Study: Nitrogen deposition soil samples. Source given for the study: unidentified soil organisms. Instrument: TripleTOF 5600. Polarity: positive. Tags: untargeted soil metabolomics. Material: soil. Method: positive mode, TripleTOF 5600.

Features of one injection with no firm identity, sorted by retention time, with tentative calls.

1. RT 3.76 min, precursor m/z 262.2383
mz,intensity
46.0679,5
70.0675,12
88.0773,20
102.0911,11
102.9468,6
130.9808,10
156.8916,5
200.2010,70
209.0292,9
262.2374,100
Tentative composition C14H32NO3+. The call may need more than this one scan.
Peaks: m/z 262.2374 precursor; m/z 200.2010 C12H26NO+ (loss of C2H6O2); m/z 102.0911 C5H12NO+
Ranked candidates for C14H31NO3 [M+H]+: N,N-bis(2-hydroxyethyl)decan-1-amine oxide, CCCCCCCCCC[N+]([O-])(CCO)CCO (26%); other (74%)

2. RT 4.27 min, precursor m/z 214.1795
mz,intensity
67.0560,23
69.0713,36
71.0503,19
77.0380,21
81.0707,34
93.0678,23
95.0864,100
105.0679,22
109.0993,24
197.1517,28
Composition C12H24NO2+; not identified further. A better scan would help confirm this.
Peaks: m/z 95.0864 C7H11+; m/z 81.0707 C6H9+; m/z 77.0380 C6H5+; m/z 71.0503 C4H7O+; m/z 69.0713 C5H9+

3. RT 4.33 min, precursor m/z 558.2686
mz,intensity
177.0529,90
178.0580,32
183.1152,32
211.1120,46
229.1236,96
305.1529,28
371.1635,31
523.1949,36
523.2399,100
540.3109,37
Tentative composition C30H40NO9+.

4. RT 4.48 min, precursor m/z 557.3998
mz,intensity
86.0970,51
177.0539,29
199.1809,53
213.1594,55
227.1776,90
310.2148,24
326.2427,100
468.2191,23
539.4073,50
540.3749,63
Tentative composition C27H53N6O6+.
Peaks: m/z 540.3749 C27H50N5O6+ (loss of NH3); m/z 227.1776 C12H23N2O2+; m/z 213.1594 C11H21N2O2+; m/z 199.1809 C11H23N2O+; m/z 177.0539 C10H9O3+; m/z 86.0970 C5H12N+

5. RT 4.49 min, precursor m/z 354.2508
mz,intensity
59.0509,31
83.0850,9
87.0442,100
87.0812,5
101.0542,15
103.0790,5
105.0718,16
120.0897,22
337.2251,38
Precursor loses NH3 to 337.2251. Small ions: 87.0442 C4H7O2+, 83.0850 C6H11+.

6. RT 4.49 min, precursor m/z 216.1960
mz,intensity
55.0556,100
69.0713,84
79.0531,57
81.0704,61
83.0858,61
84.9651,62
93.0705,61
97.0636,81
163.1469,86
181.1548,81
Composition C12H26NO2+; not identified further. A better scan would help confirm this.

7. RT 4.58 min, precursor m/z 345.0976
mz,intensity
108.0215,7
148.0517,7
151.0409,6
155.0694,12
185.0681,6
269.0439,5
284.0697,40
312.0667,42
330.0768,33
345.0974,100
Composition C18H17O7+; not identified further.
Peaks: m/z 345.0974 precursor; m/z 269.0439 C15H9O5+ (loss of C3H8O2); m/z 155.0694 C8H11O3+

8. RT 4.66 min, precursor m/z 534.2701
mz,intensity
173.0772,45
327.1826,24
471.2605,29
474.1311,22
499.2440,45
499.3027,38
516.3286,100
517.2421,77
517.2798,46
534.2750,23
Precursor loses NH3 to 517.2421.
